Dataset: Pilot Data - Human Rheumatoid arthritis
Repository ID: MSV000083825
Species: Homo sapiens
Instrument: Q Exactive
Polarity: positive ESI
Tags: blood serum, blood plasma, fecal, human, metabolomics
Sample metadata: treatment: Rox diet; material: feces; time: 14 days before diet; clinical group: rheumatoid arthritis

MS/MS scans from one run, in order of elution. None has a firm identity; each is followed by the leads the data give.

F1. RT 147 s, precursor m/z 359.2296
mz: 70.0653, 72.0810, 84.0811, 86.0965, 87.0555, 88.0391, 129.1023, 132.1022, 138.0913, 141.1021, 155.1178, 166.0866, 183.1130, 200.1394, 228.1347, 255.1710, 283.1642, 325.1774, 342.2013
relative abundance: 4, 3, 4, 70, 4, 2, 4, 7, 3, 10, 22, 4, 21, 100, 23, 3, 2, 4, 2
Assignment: Tentatively Asn-Leu-Ile, CCC(C)C(NC(=O)C(CC(C)C)NC(=O)C(N)CC(N)=O)C(=O)O or a related isomer (C16H30N4O5, [M+H]+).
Peak formulas, by exact mass: 228.1347: C10H18N3O3+ (C6H13NO2 lost) | 200.1394: C9H18N3O2+ (C7H13NO3 lost) | 183.1130: C9H15N2O2+ (C7H16N2O3 lost) | 166.0866: C9H12NO2+ (C7H19N3O3 lost) | 155.1178: C8H15N2O+ | 141.1021: C7H13N2O+ | 132.1022: C6H14NO2+ | 87.0555: C3H7N2O+ | 86.0965: C5H12N+ | 70.0653: C4H8N+

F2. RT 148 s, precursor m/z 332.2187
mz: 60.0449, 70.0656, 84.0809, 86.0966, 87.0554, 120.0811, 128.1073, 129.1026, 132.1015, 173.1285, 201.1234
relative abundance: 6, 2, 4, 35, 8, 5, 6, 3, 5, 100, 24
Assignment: Tentatively Ser-Ile-Leu, CCC(C)C(NC(=O)C(N)CO)C(=O)NC(CC(C)C)C(=O)O or a related isomer (C15H29N3O5, [M+H]+). Class: Carboxylic acids and derivatives.
Peak formulas, by exact mass: 201.1234: C9H17N2O3+ (C6H13NO2 lost) | 173.1285: C8H17N2O2+ (C7H13NO3 lost) | 132.1015: C6H14NO2+ | 128.1073: C7H14NO+ | 120.0811: C8H10N+ | 87.0554: C3H7N2O+ | 86.0966: C5H12N+ | 60.0449: C2H6NO+
Structure candidates for C15H29N3O5 [M+H]+, most likely first: Ser-Ile-Ile, CCC(C)C(NC(=O)C(NC(=O)C(N)CO)C(C)CC)C(=O)O (0.16) | Ser-Ile-Leu, CCC(C)C(NC(=O)C(N)CO)C(=O)NC(CC(C)C)C(=O)O (0.10) | Ser-Leu-Leu, CC(C)CC(NC(=O)C(CC(C)C)NC(=O)C(N)CO)C(=O)O (0.04) | Ser-Leu-Ile, CCC(C)C(NC(=O)C(CC(C)C)NC(=O)C(N)CO)C(=O)O (0.04) | not listed (0.66)

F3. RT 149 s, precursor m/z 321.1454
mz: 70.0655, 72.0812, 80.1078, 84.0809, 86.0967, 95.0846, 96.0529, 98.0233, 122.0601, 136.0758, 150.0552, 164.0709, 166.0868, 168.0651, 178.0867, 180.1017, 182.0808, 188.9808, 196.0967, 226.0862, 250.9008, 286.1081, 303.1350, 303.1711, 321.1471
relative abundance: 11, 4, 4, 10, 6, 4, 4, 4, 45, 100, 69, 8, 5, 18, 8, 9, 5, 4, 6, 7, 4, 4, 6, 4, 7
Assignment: Best ion formula, uncertain: C16H21N2O5+.
Peak formulas, by exact mass: 321.1471: C16H21N2O5+ precursor | 303.1350: C16H19N2O4+ (H2O lost) | 286.1081: C16H16NO4+ (H2O + NH3 lost) | 226.0862: C14H12NO2+ (C2H9NO3 lost) | 196.0967: C10H14NO3+ (C6H7NO2 lost) | 182.0808: C9H12NO3+ (C7H9NO2 lost) | 180.1017: C10H14NO2+ (C6H7NO3 lost) | 178.0867: C10H12NO2+ (C6H9NO3 lost) | 168.0651: C8H10NO3+ (C8H11NO2 lost) | 166.0868: C9H12NO2+ (C7H9NO3 lost) | 164.0709: C9H10NO2+ (C7H11NO3 lost) | 150.0552: C8H8NO2+ (C8H13NO3 lost) | 136.0758: C8H10NO+ (C8H11NO4 lost) | 122.0601: C7H8NO+ (C9H13NO4 lost) | 98.0233: C4H4NO2+ | 86.0967: C5H12N+ | 84.0809: C5H10N+ | 70.0655: C4H8N+
Structure candidates for C16H20N2O5 [M+H]+, most likely first: CC1=C(O)C(=CO)C(CO)=CN1Cc1cnc(C)c(O)c1CO (0.07) | Cc1ncc(Cc2nc(C)c(O)c(CO)c2CO)c(CO)c1O (0.04) | Cc1ncc(CO)c(Cc2nc(C)c(O)c(CO)c2CO)c1O (0.04) | CC1=C(O)C(=CO)C(CO)=CN1Cc1c(CO)cnc(C)c1O (0.03) | not listed (0.82)

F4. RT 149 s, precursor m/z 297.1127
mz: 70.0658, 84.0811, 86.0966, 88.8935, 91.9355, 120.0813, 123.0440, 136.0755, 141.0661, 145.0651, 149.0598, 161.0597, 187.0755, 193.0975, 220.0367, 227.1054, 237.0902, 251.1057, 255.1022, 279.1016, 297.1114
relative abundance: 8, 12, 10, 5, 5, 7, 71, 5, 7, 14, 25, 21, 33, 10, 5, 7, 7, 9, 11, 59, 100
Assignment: Neutral losses: H2O to 279.1016, C2H2O to 255.1022. By mass alone: 141.0661 C6H9N2O2+, 136.0755 C8H10NO+, 123.0440 C7H7O2+, 120.0813 C8H10N+, 86.0966 C5H12N+, 84.0811 C5H10N+.

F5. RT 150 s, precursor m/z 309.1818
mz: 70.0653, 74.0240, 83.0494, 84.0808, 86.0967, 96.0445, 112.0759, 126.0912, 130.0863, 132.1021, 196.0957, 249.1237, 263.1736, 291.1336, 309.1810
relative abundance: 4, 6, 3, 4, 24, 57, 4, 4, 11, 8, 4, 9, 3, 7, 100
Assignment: Best ion formula, uncertain: C16H25N2O4+. Class: Carboxylic acids and derivatives.
Peak formulas, by exact mass: 309.1810: C16H25N2O4+ precursor | 249.1237: C13H17N2O3+ (C3H8O lost) | 132.1021: C6H14NO2+ (C10H11NO2 lost) | 130.0863: C6H12NO2+ (C10H13NO2 lost) | 126.0912: C7H12NO+ (C9H13NO3 lost) | 112.0759: C6H10NO+ (C10H15NO3 lost) | 96.0445: C5H6NO+ | 86.0967: C5H12N+ | 84.0808: C5H10N+ | 83.0494: C5H7O+ | 74.0240: C2H4NO2+ | 70.0653: C4H8N+

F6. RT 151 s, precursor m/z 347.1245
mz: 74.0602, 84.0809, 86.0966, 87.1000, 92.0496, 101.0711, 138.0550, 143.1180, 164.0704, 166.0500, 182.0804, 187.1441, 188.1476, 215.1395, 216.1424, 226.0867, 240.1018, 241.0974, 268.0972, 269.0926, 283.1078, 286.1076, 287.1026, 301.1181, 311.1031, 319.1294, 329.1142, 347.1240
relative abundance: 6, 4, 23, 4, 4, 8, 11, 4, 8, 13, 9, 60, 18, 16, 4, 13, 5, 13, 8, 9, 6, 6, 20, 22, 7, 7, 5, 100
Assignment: Best ion formula, uncertain: C17H19N2O6+.
Peak formulas, by exact mass: 347.1240: C17H19N2O6+ precursor | 329.1142: C17H17N2O5+ (H2O lost) | 319.1294: C16H19N2O5+ (CO lost) | 311.1031: C17H15N2O4+ (2 H2O lost) | 301.1181: C16H17N2O4+ (CH2O2 lost) | 287.1026: C15H15N2O4+ (C2H4O2 lost) | 286.1076: C16H16NO4+ (CH3NO2 lost) | 283.1078: C16H15N2O3+ (CH2O2 + H2O lost) | 269.0926: C15H13N2O3+ (C2H6O3 lost) | 268.0972: C16H14NO3+ (CH5NO3 lost) | 241.0974: C14H13N2O2+ (C3H6O4 lost) | 240.1018: C15H14NO2+ (C2H5NO4 lost) | 226.0867: C14H12NO2+ (C3H7NO4 lost) | 182.0804: C9H12NO3+ (C8H7NO3 lost) | 166.0500: C8H8NO3+ (C9H11NO3 lost) | 164.0704: C9H10NO2+ (C8H9NO4 lost) | 138.0550: C7H8NO2+ | 101.0711: C4H9N2O+ | 92.0496: C6H6N+ | 86.0966: C5H12N+ | 84.0809: C5H10N+ | 74.0602: C3H8NO+

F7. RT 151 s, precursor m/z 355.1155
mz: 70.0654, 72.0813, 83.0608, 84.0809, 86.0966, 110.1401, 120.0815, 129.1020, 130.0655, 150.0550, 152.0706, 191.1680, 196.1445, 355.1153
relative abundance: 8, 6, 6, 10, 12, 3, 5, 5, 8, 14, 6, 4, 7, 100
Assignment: By mass alone: 152.0706 C8H10NO2+, 130.0655 C9H8N+, 129.1020 C6H13N2O+, 86.0966 C5H12N+, 84.0809 C5H10N+, 83.0608 C4H7N2+, 72.0813 C4H10N+, 70.0654 C4H8N+.

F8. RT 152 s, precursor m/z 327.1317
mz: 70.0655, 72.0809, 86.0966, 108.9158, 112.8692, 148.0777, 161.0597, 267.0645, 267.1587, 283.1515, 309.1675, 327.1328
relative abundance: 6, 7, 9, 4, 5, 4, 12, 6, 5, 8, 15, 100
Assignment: Ion formula C16H20N2NaO4+; adduct and structure open. Another ion of the same compound would help confirm this.
